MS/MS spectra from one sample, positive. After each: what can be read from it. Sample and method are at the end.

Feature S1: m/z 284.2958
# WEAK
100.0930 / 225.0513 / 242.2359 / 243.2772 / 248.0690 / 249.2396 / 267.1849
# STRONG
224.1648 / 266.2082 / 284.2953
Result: Tentative composition C18H38NO+. RT = 654 s

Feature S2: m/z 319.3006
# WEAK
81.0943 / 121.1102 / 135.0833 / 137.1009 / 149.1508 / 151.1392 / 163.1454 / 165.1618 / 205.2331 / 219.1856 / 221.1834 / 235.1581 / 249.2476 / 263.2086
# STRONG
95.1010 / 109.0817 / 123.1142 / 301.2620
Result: Composition C22H39O+; not identified further. This scan alone may not settle the call. Much of the strong signal is not assigned to this ion. RT = 712 s

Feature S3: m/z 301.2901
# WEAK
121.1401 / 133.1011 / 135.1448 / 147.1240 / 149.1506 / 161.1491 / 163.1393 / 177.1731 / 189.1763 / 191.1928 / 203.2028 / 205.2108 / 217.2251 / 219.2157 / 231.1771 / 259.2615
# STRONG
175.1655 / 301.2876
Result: Fragments with one fitting formula: 133.1011 C10H13+. RT = 713 s

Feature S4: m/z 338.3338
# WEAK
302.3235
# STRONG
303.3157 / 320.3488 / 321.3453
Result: Tentative composition C22H42NO+. What was isolated is the M+2 isotope of that ion. RT = 714 s

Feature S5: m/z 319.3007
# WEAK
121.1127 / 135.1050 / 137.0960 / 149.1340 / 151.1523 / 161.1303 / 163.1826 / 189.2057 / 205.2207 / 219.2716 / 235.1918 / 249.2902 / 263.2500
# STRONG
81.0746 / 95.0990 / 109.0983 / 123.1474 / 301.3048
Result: Composition C22H39O+; not identified further. This scan alone may not settle the call. Much of the strong signal is not assigned to this ion. RT = 734 s

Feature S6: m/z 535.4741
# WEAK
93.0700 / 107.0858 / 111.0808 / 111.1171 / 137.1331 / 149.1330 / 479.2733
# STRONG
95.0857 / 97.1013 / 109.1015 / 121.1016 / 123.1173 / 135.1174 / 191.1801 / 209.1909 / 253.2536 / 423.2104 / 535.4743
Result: Tentative composition C34H63O4+. RT = 797 s.
Assigned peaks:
- m/z 93.0700 C7H9+
- m/z 95.0857 C7H11+
- m/z 97.1013 C7H13+
- m/z 107.0858 C8H11+
- m/z 109.1015 C8H13+
- m/z 111.0808 C7H11O+
- m/z 111.1171 C8H15+
- m/z 121.1016 C9H13+
- m/z 123.1173 C9H15+
- m/z 135.1174 C10H15+
- m/z 137.1331 C10H17+
- m/z 149.1330 C11H17+
- m/z 191.1801 C14H23+
- m/z 209.1909 C14H25O+
- m/z 253.2536 C17H33O+
- m/z 535.4743 C34H63O4+ precursor

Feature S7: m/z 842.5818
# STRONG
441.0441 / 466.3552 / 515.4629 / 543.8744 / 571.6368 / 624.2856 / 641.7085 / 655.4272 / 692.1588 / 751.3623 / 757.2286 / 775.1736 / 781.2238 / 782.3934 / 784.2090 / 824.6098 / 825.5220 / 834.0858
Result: Tentative composition C50H76N5O6+. This ion alone may not settle the call. Much of the strong signal is not assigned to this ion. RT = 845 s

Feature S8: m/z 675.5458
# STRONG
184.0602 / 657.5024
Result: Tentative composition C37H76N2O6P+. This scan alone may not settle the call. RT = 953 s

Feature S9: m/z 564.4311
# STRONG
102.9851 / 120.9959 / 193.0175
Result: C30H62NO6S+; most likely C30H58O6S as [M+NH4]+. No structure assigned. Estimated probability 0.83. RT = 996 s.
Assigned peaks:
- m/z 102.9851 C3H3O2S+
- m/z 120.9959 C3H5O3S+
- m/z 193.0175 C6H9O5S+
Chance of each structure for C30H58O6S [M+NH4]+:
- Propanoic acid, 3,3'-sulfonylbis-, didodecyl ester, CCCCCCCCCCCCOC(=O)CCS(=O)(=O)CCC(=O)OCCCCCCCCCCCC, p=0.46
- none of these, p=0.54

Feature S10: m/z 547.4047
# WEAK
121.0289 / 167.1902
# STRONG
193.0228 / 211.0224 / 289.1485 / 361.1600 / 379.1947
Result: Tentative composition C30H59O6S+. This scan alone may not settle the call. Much of the strong signal is not assigned to this ion. RT = 1001 s

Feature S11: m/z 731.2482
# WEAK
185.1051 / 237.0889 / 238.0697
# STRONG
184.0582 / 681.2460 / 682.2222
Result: Tentative formulas, best first: C26H43N4O20+ 0.13. RT = 1105 s

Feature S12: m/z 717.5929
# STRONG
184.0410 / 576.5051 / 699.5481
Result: Tentative composition C40H82N2O6P+. This scan alone may not settle the call. RT = 1155 s

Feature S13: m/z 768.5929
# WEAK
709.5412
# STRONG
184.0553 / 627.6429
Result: Tentative composition C44H83NO7P+. Much of the strong signal is not assigned to this ion. RT = 1192 s

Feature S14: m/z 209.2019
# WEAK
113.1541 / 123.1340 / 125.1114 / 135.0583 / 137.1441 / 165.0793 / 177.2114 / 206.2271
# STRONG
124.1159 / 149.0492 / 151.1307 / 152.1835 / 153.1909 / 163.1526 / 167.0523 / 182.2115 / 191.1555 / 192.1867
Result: Composition C13H25N2+; not identified further. This scan alone may not settle the call. RT = 1196 s

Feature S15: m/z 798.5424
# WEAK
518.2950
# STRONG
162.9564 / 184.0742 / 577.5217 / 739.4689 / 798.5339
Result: C42H82KNO8P+; most likely C42H82NO8P as [M+K]+. No structure assigned. Class: Glycerophospholipids. Estimated probability 0.87. RT = 1219 s.
Assigned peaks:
- m/z 162.9564 C2H5KO4P+
- m/z 577.5217 C37H69O4+
- m/z 739.4689 C39H73KO8P+ (loss of C3H9N)

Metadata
Sample origin: Homo sapiens
Instrument: LTQ Velos ETD
Preparation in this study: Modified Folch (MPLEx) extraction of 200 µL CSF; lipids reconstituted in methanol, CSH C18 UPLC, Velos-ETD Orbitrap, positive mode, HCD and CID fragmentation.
Material: cerebrospinal fluid
Method: lipidomics LC-MS/MS positive mode
Clinical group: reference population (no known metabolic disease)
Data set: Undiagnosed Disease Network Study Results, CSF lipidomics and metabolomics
